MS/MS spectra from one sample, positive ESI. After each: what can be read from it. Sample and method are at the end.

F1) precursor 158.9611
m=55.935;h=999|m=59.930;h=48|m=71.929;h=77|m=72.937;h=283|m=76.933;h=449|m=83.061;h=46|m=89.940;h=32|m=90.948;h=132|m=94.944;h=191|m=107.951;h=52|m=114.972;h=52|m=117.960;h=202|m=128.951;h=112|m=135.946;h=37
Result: Likely inorganic or metal-containing ion. Retention 468 s.

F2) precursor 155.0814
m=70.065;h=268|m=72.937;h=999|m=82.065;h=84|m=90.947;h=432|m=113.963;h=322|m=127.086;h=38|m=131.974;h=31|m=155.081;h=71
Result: Best ion formula, uncertain: C7H11N2O2+. Much of the strong signal is not assigned to this ion. Retention 471 s.

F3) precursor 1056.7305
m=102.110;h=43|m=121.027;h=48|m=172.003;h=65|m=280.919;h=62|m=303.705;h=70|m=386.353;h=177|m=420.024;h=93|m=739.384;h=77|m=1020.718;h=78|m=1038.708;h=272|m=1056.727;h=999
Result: Best ion formula, uncertain: C56H102N3O15+. Retention 471 s.

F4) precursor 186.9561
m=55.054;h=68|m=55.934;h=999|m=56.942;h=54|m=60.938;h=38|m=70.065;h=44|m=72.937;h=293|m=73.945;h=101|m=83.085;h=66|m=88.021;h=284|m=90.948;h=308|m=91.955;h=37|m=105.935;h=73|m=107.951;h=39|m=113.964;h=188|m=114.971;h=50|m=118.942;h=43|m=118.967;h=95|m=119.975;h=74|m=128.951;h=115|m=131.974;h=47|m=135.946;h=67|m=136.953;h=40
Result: Likely inorganic or metal-containing ion. Retention 472 s.

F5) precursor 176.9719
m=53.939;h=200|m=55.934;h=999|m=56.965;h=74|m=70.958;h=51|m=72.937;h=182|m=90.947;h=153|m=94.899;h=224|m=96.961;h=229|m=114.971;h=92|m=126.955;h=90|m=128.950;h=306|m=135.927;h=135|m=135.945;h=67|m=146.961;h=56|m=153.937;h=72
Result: Likely inorganic or metal-containing ion. Retention 472 s.

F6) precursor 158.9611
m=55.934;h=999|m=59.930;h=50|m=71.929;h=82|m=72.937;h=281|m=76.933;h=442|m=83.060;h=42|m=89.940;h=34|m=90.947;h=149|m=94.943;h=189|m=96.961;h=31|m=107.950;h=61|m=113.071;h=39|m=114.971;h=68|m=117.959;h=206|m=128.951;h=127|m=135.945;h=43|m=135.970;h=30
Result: Likely inorganic or metal-containing ion. Retention 472 s.

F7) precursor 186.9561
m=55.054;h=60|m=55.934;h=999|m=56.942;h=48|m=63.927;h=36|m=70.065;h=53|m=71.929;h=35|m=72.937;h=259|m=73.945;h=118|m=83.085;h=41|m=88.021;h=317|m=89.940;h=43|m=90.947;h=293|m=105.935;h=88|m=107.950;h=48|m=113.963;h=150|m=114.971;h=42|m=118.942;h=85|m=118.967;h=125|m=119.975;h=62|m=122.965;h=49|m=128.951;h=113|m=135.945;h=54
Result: Likely inorganic or metal-containing ion. Retention 475 s.

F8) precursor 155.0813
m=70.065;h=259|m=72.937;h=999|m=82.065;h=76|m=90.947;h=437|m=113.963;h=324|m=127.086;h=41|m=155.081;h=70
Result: Best ion formula, uncertain: C7H11N2O2+. Much of the strong signal is not assigned to this ion. Retention 475 s.

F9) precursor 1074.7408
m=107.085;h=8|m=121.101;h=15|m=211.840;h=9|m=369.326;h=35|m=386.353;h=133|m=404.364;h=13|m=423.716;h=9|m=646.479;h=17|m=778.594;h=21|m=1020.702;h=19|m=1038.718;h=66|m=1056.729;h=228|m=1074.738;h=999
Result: Precursor loses H2O to 1056.729, 2 H2O to 1038.718. Low-mass fragments fit 121.101 C9H13+. Retention 477 s.

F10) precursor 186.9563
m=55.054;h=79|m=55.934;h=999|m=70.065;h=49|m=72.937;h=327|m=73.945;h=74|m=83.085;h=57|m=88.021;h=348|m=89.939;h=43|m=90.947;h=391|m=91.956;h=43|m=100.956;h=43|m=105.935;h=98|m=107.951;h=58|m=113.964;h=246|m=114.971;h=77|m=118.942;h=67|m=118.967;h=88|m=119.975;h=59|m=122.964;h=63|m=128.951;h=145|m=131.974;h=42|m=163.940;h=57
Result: Likely inorganic or metal-containing ion. Retention 479 s.

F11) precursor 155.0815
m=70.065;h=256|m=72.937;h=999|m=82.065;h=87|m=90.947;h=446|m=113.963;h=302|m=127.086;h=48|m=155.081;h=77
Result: Best ion formula, uncertain: C7H11N2O2+. Much of the strong signal is not assigned to this ion. Retention 479 s.

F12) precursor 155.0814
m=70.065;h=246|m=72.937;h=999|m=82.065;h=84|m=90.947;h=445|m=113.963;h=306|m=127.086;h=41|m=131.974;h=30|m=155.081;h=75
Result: Best ion formula, uncertain: C7H11N2O2+. Much of the strong signal is not assigned to this ion. Retention 483 s.

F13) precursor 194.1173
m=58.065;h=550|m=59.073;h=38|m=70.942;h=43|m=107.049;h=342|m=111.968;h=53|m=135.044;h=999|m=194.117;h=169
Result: [M]+ of C11H16NO2; best candidate, uncertain: (4-carboxyphenyl)methyl-trimethylazanium, C[N+](C)(C)Cc1ccc(C(=O)O)cc1. Retention 484 s.
Peak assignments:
- 194.117 C11H16NO2+ (precursor)
- 135.044 C8H7O2+ (loss of C3H9N)
- 107.049 C7H7O+ (loss of C4H9NO)
- 58.065 C3H8N+
Ranked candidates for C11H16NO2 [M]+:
- (4-carboxyphenyl)methyl-trimethylazanium, C[N+](C)(C)Cc1ccc(C(=O)O)cc1, p=58%
- (3-carboxyphenyl)methyl-trimethylazanium, C[N+](C)(C)Cc1cccc(C(=O)O)c1, p=6%
- something else, p=36%

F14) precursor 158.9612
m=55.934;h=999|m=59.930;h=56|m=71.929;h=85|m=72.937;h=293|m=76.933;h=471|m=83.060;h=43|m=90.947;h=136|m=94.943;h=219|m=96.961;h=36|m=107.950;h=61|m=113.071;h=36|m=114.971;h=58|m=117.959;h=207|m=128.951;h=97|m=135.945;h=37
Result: Likely inorganic or metal-containing ion. Retention 485 s.

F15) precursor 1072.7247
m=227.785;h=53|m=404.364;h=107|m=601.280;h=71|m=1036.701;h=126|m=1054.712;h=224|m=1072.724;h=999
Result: Precursor loses H2O to 1054.712, 2 H2O to 1036.701. Retention 485 s.

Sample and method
Organism: Amycolatopsis japonicum
MS platform: Orbitrap ID-X
Preparation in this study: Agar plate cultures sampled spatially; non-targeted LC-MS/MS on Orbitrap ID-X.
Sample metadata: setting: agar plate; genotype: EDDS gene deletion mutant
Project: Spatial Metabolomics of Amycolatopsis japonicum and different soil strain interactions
